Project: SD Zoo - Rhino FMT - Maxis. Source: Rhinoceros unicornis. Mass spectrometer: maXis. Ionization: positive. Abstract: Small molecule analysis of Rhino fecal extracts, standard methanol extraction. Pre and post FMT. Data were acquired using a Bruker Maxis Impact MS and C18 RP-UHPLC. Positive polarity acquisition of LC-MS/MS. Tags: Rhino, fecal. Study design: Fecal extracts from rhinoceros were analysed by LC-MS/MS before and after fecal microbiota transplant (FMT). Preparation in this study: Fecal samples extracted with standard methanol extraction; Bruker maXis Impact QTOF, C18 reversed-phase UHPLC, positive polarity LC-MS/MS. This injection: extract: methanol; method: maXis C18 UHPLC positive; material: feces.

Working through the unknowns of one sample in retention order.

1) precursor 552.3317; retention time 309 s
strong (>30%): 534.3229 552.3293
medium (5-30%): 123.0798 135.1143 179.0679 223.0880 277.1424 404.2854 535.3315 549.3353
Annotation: Ion formula probably C33H46NO6+. This scan alone may not settle the call. Confidence 0.81.
Assigned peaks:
- 552.3293 precursor
- 534.3229 C33H44NO5+ loss of H2O
- 404.2854 C24H38NO4+ loss of C9H8O2
- 277.1424 C16H21O4+
- 123.0798 C8H11O+

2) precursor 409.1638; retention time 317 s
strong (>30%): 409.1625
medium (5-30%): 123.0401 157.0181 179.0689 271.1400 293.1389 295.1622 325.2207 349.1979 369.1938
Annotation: Ion formula probably C22H26NaO6+. This scan alone may not settle the call.

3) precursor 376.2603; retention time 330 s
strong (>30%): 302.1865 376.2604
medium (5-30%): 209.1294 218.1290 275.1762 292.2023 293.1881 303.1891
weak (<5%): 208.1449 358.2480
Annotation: Likely CC(C)(C)C(=O)Nc1cc(NC(=O)C(C)(C)C)cc(NC(=O)C(C)(C)C)c1 (C21H33N3O3, [M+H]+). Class: Benzene and substituted derivatives. Confidence 0.71.
Candidates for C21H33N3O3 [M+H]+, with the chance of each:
- CC(C)(C)C(=O)Nc1cc(NC(=O)C(C)(C)C)cc(NC(=O)C(C)(C)C)c1, p=0.71
- none of these, p=0.29
Assigned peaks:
- 376.2604 precursor
- 358.2480 C21H32N3O2+ loss of H2O
- 302.1865 C17H24N3O2+ loss of C4H10O
- 293.1881 C16H25N2O3+ loss of C5H9N
- 292.2023 C16H26N3O2+ (*Nc1cc(NC(=O)C(C)(C)C)cc(NC(=O)C(C)(C)C)c1)
- 275.1762 C16H23N2O2+ (*c1cc(NC(=O)C(C)(C)C)cc(NC(=O)C(C)(C)C)c1)
- 218.1290 C12H16N3O+ loss of C9H18O2
- 209.1294 C11H17N2O2+ loss of C10H17NO
- 208.1449 C11H18N3O+ loss of C10H16O2

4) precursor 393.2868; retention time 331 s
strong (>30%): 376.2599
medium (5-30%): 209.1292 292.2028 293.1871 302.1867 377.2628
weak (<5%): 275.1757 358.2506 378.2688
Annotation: [M+NH4]+ of C21H33N3O3; best candidate, uncertain: CC(C)(C)C(=O)Nc1cc(NC(=O)C(C)(C)C)cc(NC(=O)C(C)(C)C)c1. Class: Benzene and substituted derivatives. Confidence 0.67.
Candidates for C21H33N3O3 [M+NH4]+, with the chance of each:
- CC(C)(C)C(=O)Nc1cc(NC(=O)C(C)(C)C)cc(NC(=O)C(C)(C)C)c1, p=0.67
- N-[3,5-bis(2-methylbutanoylamino)phenyl]-2-methylbutanamide, CCC(C)C(=O)Nc1cc(NC(=O)C(C)CC)cc(NC(=O)C(C)CC)c1, p=0.05
- none of these, p=0.28
Assigned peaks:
- 376.2599 C21H34N3O3+ loss of NH3
- 293.1871 C16H25N2O3+ loss of C5H12N2
- 292.2028 C16H26N3O2+ loss of C5H11NO
- 209.1292 C11H17N2O2+ loss of C10H20N2O

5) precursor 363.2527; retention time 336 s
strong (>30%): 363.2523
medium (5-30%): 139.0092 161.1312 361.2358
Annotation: Ion formula probably C20H36NaO4+. This scan alone may not settle the call.

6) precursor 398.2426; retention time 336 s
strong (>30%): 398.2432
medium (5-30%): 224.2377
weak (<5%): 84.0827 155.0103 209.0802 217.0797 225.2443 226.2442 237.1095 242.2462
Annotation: Ion C21H33N3NaO3+, likely [M+Na]+ of C21H33N3O3; structure open. Another ion of the same compound would help confirm this. Confidence 0.70.
Assigned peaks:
- 398.2432 precursor
- 224.2377 C15H30N+ loss of C6H3N2NaO3
- 84.0827 C5H10N+

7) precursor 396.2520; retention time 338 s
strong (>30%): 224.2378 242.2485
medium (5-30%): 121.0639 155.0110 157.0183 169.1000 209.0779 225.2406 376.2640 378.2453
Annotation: Ion C18H39NO6P+, likely [M+H]+ of C18H38NO6P; structure open. Confidence 0.78.
Assigned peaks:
- 378.2453 C18H37NO5P+ loss of H2O
- 242.2485 C15H32NO+ loss of C3H7O5P
- 224.2378 C15H30N+ loss of C3H9O6P
- 169.1000 C6H18O3P+
- 155.0110 C3H8O5P+
- 121.0639 C8H9O+

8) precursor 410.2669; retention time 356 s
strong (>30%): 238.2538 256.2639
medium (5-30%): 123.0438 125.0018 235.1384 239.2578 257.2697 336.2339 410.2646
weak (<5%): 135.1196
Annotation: Probably LPE O-14:1, C19H40NO6P, as [M+H]+. Confidence 0.89.
Assigned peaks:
- 410.2646 precursor
- 336.2339 C16H35NO4P+ loss of C3H6O2
- 256.2639 C16H34NO+ loss of C3H7O5P
- 238.2538 C16H32N+ loss of C3H9O6P
- 125.0018 C2H6O4P+

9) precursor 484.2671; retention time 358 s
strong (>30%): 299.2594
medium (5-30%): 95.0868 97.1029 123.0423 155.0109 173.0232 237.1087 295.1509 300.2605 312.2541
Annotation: A weak lead: LPS 15:0, C21H42NO9P, [M+H]+. Confidence 0.64.
Assigned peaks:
- 312.2541 C18H34NO3+ loss of C3H9O6P
- 299.2594 C18H35O3+ loss of C3H8NO6P
- 155.0109 C3H8O5P+
- 97.1029 C7H13+
- 95.0868 C7H11+

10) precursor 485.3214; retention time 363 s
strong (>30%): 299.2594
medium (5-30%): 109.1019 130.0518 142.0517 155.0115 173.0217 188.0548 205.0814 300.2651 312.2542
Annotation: Ion C25H45N2O7+, likely [M+H]+ of C25H44N2O7; structure open. Class: Carboxylic acids and derivatives. This scan alone may not settle the call. Confidence 0.92.
Assigned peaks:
- 312.2542 C18H34NO3+ loss of C7H11NO4
- 299.2594 C18H35O3+ loss of C7H10N2O4
- 205.0814 C7H13N2O5+
- 188.0548 C7H10NO5+
- 173.0217 C5H5N2O5+
- 155.0115 C5H3N2O4+
- 142.0517 C6H8NO3+
- 130.0518 C5H8NO3+
- 109.1019 C8H13+

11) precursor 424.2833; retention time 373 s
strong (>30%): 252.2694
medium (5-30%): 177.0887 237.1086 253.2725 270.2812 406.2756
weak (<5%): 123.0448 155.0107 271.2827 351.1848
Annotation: Ion C20H43NO6P+, likely [M+H]+ of C20H42NO6P; structure open. Class: Glycerophospholipids. Confidence 0.85.
Assigned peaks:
- 406.2756 C20H41NO5P+ loss of H2O
- 270.2812 C17H36NO+ loss of C3H7O5P
- 252.2694 C17H34N+ loss of C3H9O6P
- 155.0107 C3H8O5P+

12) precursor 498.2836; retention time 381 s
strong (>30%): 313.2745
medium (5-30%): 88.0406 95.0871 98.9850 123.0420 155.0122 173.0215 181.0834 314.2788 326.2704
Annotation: Probably LPS 16:0, C22H44NO9P, as [M+H]+. Confidence 0.72.
Assigned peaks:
- 326.2704 C19H36NO3+ loss of C3H9O6P
- 313.2745 C19H37O3+ loss of C3H8NO6P
- 173.0215 C3H10O6P+
- 98.9850 H4O4P+
- 95.0871 C7H11+
- 88.0406 C3H6NO2+

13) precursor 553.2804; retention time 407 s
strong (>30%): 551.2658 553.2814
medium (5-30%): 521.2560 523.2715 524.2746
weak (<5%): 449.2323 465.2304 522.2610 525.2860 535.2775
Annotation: Losses from the precursor: CH2O to 523.2715, CH4O to 521.2560. Formula: undetermined. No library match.

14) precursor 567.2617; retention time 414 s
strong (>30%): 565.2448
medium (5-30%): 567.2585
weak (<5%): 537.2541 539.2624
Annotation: Candidate ion formulas, none certain: C32H39O9+ 0.25. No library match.

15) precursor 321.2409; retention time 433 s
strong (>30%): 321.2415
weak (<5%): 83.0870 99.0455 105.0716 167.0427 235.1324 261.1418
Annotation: Ion formula probably C18H34NaO3+. This scan alone may not settle the call. Confidence 0.72.
Candidates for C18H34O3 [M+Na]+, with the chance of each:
- FA 18:1+1O, CCCCCCCCC1OC1CCCCCCCC(=O)O, p=0.33
- none of these, p=0.67
Assigned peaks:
- 321.2415 precursor
- 235.1324 C12H20NaO3+ loss of C6H14
- 105.0716 C8H9+
- 99.0455 C5H7O2+
- 83.0870 C6H11+

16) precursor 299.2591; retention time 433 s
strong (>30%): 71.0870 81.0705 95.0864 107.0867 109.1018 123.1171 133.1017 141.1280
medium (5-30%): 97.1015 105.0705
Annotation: [M+H]+ of C18H34O3; best candidate, uncertain: 10-Oxooctadecanoic acid, CCCCCCCCC(=O)CCCCCCCCC(=O)O. Class: Fatty Acyls. Confidence 0.65.
Candidates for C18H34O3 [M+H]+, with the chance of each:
- 10-Oxooctadecanoic acid, CCCCCCCCC(=O)CCCCCCCCC(=O)O, p=0.65
- none of these, p=0.35
Assigned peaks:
- 141.1280 C9H17O+ loss of C9H18O2
- 133.1017 C10H13+ loss of C8H22O3
- 123.1171 C9H15+ loss of C9H20O3
- 109.1018 C8H13+ loss of C10H22O3
- 107.0867 C8H11+ loss of C10H24O3
- 105.0705 C8H9+ loss of C10H26O3
- 97.1015 C7H13+
- 95.0864 C7H11+
- 81.0705 C6H9+
- 71.0870 C5H11+

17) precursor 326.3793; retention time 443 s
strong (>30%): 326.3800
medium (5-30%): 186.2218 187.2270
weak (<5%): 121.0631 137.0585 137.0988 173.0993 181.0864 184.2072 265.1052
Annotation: Likely Didecyl-dimethylammonium, CCCCCCCCCC[N+](C)(C)CCCCCCCCCC or a close isomer (C22H48N, [M]+). Class: Organonitrogen compounds. This scan alone may not settle the call. Confidence 0.77.
Candidates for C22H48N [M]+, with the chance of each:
- Didecyl-dimethylammonium, CCCCCCCCCC[N+](C)(C)CCCCCCCCCC, p=0.27
- none of these, p=0.73
Assigned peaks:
- 326.3800 precursor
- 186.2218 C12H28N+ loss of C10H20
- 184.2072 C12H26N+ loss of C10H22

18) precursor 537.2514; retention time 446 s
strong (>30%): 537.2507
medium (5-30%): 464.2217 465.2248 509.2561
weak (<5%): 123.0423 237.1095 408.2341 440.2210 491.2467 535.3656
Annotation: Ion C32H33N4O4+, likely [M+H]+ of C32H32N4O4; structure open. This scan alone may not settle the call. Confidence 0.73.
Candidates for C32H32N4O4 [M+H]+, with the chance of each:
- C=Cc1c(C)c2cc3nc(cc4[nH]c(cc5nc(cc1[nH]2)C(C)=C5CC)c(C)c4C(=O)O)C(CCC(=O)O)=C3C, p=0.08
- CCC1=C(C)C2=CC3=NC(=CC4=NC(=CC5=NC(=CC1=N2)C(C)=C5)C(C)=C4CCC(=O)O)C(CCC(=O)O)=C3C, p=0.04
- none of these, p=0.88
Assigned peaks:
- 537.2507 precursor
- 509.2561 C31H33N4O3+ loss of CO
- 491.2467 C31H31N4O2+ loss of CH2O2
- 464.2217 C31H30NO3+ loss of CH3N3O
- 440.2210 C29H30NO3+ loss of C3H3N3O

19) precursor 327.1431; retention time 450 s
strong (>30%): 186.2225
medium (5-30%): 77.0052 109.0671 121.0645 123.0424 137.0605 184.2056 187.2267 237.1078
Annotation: Ion formula probably C14H24NaO7+. This spectrum alone may not be enough to confirm it.

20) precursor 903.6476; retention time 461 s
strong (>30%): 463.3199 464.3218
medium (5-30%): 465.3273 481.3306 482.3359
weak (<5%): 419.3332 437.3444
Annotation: Ion formula probably C58H88NaO6+. Confidence 0.60.

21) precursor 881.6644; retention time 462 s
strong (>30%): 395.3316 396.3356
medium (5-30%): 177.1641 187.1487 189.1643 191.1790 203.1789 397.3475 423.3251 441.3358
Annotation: Ion formula probably C58H89O6+. Confidence 0.86.
Candidates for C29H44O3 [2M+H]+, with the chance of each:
- CC1C(=O)CCC2(C)C1CCC1(C)C2CC=C2C3CC(C)(C)CCC3(C(=O)O)CCC21C, p=0.21
- C=C1CCC2(C(=O)O)CCC3(C)C(=CCC4C5(C)CCC(O)C(C)C5CCC43C)C2C1C, p=0.05
- none of these, p=0.74
Assigned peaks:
- 441.3358 C29H45O3+
- 423.3251 C29H43O2+
- 397.3475 C28H45O+
- 395.3316 C28H43O+
- 203.1789 C15H23+
- 191.1790 C14H23+
- 189.1643 C14H21+
- 187.1487 C14H19+
- 177.1641 C13H21+

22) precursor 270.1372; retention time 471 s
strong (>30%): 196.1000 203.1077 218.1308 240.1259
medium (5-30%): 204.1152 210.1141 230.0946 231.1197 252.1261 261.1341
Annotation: Losses from the precursor: H2O to 252.1261, CH2O to 240.1259. Candidate ion formulas, none certain: C13H20NO5+ 0.53. The first would be C13H19NO5 as [M+H]+. Assuming C13H20NO5+: fragment formulas: 252.1261 C13H18NO4+, 240.1259 C12H18NO4+, 210.1141 C11H16NO3+, 196.1000 C10H14NO3+. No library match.

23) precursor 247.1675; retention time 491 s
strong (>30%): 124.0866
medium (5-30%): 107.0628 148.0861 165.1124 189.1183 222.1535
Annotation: Ion formula probably C12H19N6+. Confidence 0.74.
Assigned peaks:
- 148.0861 C8H10N3+ loss of C4H9N3
- 124.0866 C6H10N3+ loss of C6H9N3
- 107.0628 C6H7N2+ loss of C6H12N4

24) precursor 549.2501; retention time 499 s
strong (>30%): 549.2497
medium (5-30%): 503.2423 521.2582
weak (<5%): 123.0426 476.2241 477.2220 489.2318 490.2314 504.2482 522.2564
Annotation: Losses from the precursor: CO to 521.2582, CH2O2 to 503.2423, C2H4O2 to 489.2318. Candidate ion formulas, none certain: C20H41N2O15+ 0.18; C33H33N4O4+ 0.15. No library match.

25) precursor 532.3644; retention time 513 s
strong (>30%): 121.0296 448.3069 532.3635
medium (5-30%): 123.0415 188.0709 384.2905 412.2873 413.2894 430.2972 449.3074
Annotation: Ion formula probably C31H50NO6+. Confidence 0.82.
Assigned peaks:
- 532.3635 precursor
- 448.3069 C26H42NO5+ loss of C5H8O
- 430.2972 C26H40NO4+ loss of C5H10O2
- 412.2873 C26H38NO3+ loss of C5H12O3
- 384.2905 C25H38NO2+ loss of C6H12O4
- 188.0709 C11H10NO2+
- 121.0296 C7H5O2+

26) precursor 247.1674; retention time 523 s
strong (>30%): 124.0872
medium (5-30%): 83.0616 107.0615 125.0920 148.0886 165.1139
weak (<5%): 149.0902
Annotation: Ion formula probably C12H19N6+. Confidence 0.74.
Assigned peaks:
- 165.1139 C8H13N4+ loss of C4H6N2
- 148.0886 C8H10N3+ loss of C4H9N3
- 124.0872 C6H10N3+ loss of C6H9N3
- 107.0615 C6H7N2+ loss of C6H12N4
- 83.0616 C4H7N2+ loss of C8H12N4

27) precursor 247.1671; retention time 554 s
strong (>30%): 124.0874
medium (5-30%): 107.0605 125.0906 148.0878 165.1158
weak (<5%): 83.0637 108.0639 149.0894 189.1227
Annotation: Ion formula probably C12H19N6+. Confidence 0.74.
Assigned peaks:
- 165.1158 C8H13N4+ loss of C4H6N2
- 148.0878 C8H10N3+ loss of C4H9N3
- 124.0874 C6H10N3+ loss of C6H9N3
- 107.0605 C6H7N2+ loss of C6H12N4

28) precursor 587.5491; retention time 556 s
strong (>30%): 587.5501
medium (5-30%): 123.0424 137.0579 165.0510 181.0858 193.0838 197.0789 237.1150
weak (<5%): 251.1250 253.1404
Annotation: Ion formula probably C36H72N2NaO2+. Another ion of the same compound would help confirm this.

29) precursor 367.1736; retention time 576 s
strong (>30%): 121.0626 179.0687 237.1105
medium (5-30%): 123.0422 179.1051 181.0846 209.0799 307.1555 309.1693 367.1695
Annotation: Ion C17H28NaO7+, likely [M+Na]+ of C17H28O7; structure open. This scan alone may not settle the call. Confidence 0.79.
Assigned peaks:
- 181.0846 C8H14NaO3+ loss of C9H14O4
- 179.1051 C9H16NaO2+ loss of C8H12O5
- 179.0687 C8H12NaO3+ loss of C9H16O4
- 121.0626 C6H10NaO+

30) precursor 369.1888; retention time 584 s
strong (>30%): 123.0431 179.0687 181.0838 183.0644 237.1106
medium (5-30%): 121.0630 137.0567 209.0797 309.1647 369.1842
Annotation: Ion formula probably C17H30NaO7+. Another ion of the same compound would help confirm this. Confidence 0.69.
Assigned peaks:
- 209.0797 C9H14NaO4+ loss of C8H16O3
- 181.0838 C8H14NaO3+ loss of C9H16O4
- 179.0687 C8H12NaO3+ loss of C9H18O4
- 137.0567 C6H10NaO2+
- 121.0630 C6H10NaO+

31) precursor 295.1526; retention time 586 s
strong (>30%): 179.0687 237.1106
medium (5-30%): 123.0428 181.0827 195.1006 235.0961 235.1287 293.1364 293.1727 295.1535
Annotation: Ion formula probably C14H24NaO5+. Confidence 0.80.
Candidates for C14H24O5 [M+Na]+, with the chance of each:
- 1,2-bis[(4S)-2,2-dimethyl-1,3-dioxolan-4-yl]but-3-en-2-ol, C=CC(O)(CC1COC(C)(C)O1)C1COC(C)(C)O1, p=0.16
- none of these, p=0.84
Assigned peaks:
- 295.1535 precursor
- 235.0961 C11H16NaO4+ loss of C3H8O
- 181.0827 C8H14NaO3+ loss of C6H10O2
- 179.0687 C8H12NaO3+ loss of C6H12O2

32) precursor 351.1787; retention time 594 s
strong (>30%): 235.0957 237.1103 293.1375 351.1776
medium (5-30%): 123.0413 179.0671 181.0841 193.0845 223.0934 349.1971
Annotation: Ion C17H28NaO6+, likely [M+Na]+ of C17H28O6; structure open. Confidence 0.83.
Assigned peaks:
- 351.1776 precursor
- 235.0957 C11H16NaO4+ loss of C6H12O2
- 223.0934 C10H16NaO4+ loss of C7H12O2
- 193.0845 C9H14NaO3+ loss of C8H14O3
- 181.0841 C8H14NaO3+ loss of C9H14O3
- 179.0671 C8H12NaO3+ loss of C9H16O3

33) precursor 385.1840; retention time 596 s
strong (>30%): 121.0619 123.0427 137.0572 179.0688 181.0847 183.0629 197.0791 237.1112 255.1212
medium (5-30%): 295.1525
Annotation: Ion formula probably C17H30NaO8+. Confidence 0.60.
Assigned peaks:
- 255.1212 C11H20NaO5+ loss of C6H10O3
- 197.0791 C8H14NaO4+ loss of C9H16O4
- 183.0629 C7H12NaO4+
- 181.0847 C8H14NaO3+
- 179.0688 C8H12NaO3+
- 137.0572 C6H10NaO2+
- 121.0619 C6H10NaO+

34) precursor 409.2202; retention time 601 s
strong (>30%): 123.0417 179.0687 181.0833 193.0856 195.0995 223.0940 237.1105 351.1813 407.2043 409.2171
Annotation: Ion formula probably C20H34NaO7+. This scan alone may not settle the call. Confidence 0.70.
Assigned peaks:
- 223.0940 C10H16NaO4+ loss of C10H18O3
- 195.0995 C9H16NaO3+
- 181.0833 C8H14NaO3+
- 179.0687 C8H12NaO3+
